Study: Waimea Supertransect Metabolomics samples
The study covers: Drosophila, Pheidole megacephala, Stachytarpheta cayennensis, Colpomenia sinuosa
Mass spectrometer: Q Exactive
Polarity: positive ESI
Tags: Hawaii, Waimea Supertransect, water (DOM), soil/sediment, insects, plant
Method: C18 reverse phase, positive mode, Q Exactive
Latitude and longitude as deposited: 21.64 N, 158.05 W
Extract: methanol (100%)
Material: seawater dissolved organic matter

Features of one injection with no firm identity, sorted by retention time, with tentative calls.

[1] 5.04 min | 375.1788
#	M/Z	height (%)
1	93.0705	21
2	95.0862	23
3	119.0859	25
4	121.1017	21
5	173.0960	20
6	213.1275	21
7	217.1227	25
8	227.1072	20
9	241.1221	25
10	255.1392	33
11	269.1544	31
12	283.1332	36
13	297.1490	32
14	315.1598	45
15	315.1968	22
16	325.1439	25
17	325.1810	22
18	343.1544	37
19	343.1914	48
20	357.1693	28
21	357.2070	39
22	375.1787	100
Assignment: Ion C19H28NaO6+, likely [M+Na]+ of C19H28O6; structure open. Confidence 0.87.
Peak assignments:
  93.0705 = C7H9+
  95.0862 = C7H11+
  119.0859 = C9H11+
  121.1017 = C9H13+
  173.0960 = C12H13O+
  213.1275 = C15H17O+
  217.1227 = C14H17O2+
  255.1392 = C17H19O2+
  269.1544 = C18H21O2+
  283.1332 = C18H19O3+ (loss of CH9NaO3)
  297.1490 = C19H21O3+ (loss of H7NaO3)
  315.1598 = C19H23O4+ (loss of H5NaO2)
  343.1544 = C18H24NaO5+ (loss of CH4O)
  357.1693 = C19H26NaO5+ (loss of H2O)
  375.1787 = C19H28NaO6+ (precursor)

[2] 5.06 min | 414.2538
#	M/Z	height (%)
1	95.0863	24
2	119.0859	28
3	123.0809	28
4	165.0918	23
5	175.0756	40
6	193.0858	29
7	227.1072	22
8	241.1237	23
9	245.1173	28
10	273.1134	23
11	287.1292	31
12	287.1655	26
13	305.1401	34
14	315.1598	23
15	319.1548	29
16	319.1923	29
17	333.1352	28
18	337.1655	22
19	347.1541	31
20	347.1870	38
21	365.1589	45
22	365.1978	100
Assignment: Fragments with one fitting formula: 123.0809 C8H11O+, 119.0859 C9H11+, 95.0863 C7H11+.

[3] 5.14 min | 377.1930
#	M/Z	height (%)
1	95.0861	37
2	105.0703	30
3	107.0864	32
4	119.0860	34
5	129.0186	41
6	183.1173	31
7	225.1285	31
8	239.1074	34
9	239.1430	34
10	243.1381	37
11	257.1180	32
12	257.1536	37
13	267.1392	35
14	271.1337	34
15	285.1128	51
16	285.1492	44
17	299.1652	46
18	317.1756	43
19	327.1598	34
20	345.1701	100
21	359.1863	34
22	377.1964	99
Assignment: Ion formula probably C19H30NaO6+. Another ion of the same compound would help confirm this. Confidence 0.61.
Peak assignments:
  95.0861 = C7H11+
  105.0703 = C8H9+
  107.0864 = C8H11+
  119.0860 = C9H11+
  129.0186 = C5H5O4+
  183.1173 = C14H15+
  225.1285 = C16H17O+
  239.1074 = C16H15O2+
  239.1430 = C17H19O+
  243.1381 = C16H19O2+
  257.1180 = C16H17O3+
  257.1536 = C17H21O2+
  267.1392 = C18H19O2+
  271.1337 = C17H19O3+
  285.1492 = C18H21O3+ (loss of CH9NaO3)
  299.1652 = C19H23O3+ (loss of H7NaO3)
  317.1756 = C19H25O4+ (loss of H5NaO2)
  345.1701 = C18H26NaO5+ (loss of CH4O)
  377.1964 = C19H30NaO6+ (precursor)
